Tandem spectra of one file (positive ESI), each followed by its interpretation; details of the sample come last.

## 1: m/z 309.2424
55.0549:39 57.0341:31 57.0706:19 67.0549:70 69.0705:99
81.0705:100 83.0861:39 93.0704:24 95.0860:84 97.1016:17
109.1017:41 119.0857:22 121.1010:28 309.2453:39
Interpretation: Tentatively the lipid MG 16:2 (C19H34O4, [M+H-H2O]+). Confidence 0.57. Retention 602 s.
Fragment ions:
- 309.2453 C19H33O3+ (precursor)
- 121.1010 C9H13+
- 119.0857 C9H11+
- 109.1017 C8H13+
- 97.1016 C7H13+
- 95.0860 C7H11+
- 93.0704 C7H9+
- 83.0861 C6H11+
- 81.0705 C6H9+
- 69.0705 C5H9+
- 67.0549 C5H7+
- 57.0706 C4H9+
- 57.0341 C3H5O+
- 55.0549 C4H7+

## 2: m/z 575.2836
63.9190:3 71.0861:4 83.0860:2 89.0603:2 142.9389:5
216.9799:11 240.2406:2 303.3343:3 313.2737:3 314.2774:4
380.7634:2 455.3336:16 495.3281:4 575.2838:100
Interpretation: Losses from the precursor: SO3 to 495.3281. Low-mass fragments fit 89.0603 C4H9O2+, 83.0860 C6H11+, 71.0861 C5H11+. No confident formula. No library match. Retention 576 s.

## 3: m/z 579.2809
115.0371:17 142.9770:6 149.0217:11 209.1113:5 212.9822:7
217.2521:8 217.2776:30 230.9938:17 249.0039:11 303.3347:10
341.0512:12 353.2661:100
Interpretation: Ion formula probably C25H48NaO11S+. Retention 577 s.

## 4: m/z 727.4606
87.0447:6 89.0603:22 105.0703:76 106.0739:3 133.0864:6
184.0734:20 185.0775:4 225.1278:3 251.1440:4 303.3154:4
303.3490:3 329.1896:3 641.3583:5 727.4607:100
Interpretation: [M+Na]+ of C37H68O12; a weak lead is CCCCCCCCCc1ccc(OCCOCCOCCOCCOCCOCCOCCOCCOCCOCCOCCO)cc1 or something close to it. This ion alone may not settle the call. Confidence 0.52. Retention 615 s.
Fragment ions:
- 727.4607 C37H68NaO12+ (precursor)
- 251.1440 C18H19O+
- 225.1278 C16H17O+
- 184.0734 C9H12O4+•
- 133.0864 C6H13O3+
- 105.0703 C8H9+
- 89.0603 C4H9O2+
- 87.0447 C4H7O2+

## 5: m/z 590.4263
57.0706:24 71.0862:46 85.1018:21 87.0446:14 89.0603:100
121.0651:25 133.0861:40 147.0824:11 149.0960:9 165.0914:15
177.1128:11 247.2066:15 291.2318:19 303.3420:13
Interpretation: [M+NH4]+ of C31H56O9; a weak lead is CCCCCCCCCc1ccc(OCCOCCOCCOCCOCCOCCOCCOCCO)cc1 or something close to it. Class: Phenol ethers. Confidence 0.53. Retention 618 s.
Structure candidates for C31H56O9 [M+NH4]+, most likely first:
- 0.42 CCCCCCCCCc1ccc(OCCOCCOCCOCCOCCOCCOCCOCCO)cc1
- 0.07 CCCCCCC(C)(C)c1ccc(OCCOCCOCCOCCOCCOCCOCCOCCO)cc1
- 0.03 CCC(C)CCC(CC)c1ccc(OCCOCCOCCOCCOCCOCCOCCOCCO)cc1
- 0.48 not listed
Fragment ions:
- 291.2318 C19H31O2+
- 247.2066 C17H27O+
- 165.0914 C10H13O2+
- 149.0960 C10H13O+
- 121.0651 C8H9O+
- 87.0446 C4H7O2+
- 85.1018 C6H13+
- 71.0862 C5H11+
- 57.0706 C4H9+

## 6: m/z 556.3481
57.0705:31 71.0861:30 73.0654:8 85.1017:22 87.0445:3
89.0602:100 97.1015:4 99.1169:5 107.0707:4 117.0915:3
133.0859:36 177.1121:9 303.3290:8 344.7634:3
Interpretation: Ion formula probably C29H50NO9+. A better scan would help confirm this. Confidence 0.77. Retention 586 s.
Fragment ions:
- 177.1121 C8H17O4+
- 133.0859 C6H13O3+
- 99.1169 C7H15+
- 89.0602 C4H9O2+
- 85.1017 C6H13+
- 73.0654 C4H9O+
- 71.0861 C5H11+
- 57.0705 C4H9+

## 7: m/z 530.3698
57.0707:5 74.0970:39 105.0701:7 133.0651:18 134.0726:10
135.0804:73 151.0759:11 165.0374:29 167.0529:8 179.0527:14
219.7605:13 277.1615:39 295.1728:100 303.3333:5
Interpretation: Candidate ion formulas, none certain: C29H56NO3S2+ (score 0.73, explains 69%). If right, neutral C29H55NO3S2, [M+H]+. Under C29H56NO3S2+: assigned ions: 295.1728 C17H27O2S+, 179.0527 C10H11OS+, 167.0529 C9H11OS+, 165.0374 C9H9OS+, 151.0759 C9H11O2+, 135.0804 C9H11O+, 133.0651 C9H9O+, 105.0701 C8H9+, 74.0970 C4H12N+, 57.0707 C4H9+. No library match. Retention 631 s.

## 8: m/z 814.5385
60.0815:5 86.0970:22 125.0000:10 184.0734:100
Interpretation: Ion formula probably C45H78NNaO8P+. Confidence 0.67. Retention 628 s.
Fragment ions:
- 86.0970 C5H12N+
- 60.0815 C3H10N+

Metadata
Organism or sample type: Palmaria palmata
Mass spectrometer: Q Exactive HF
Preparation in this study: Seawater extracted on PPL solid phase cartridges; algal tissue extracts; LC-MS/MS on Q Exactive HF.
Setting: kelp forest site 2
Material: algal tissue extract
Project: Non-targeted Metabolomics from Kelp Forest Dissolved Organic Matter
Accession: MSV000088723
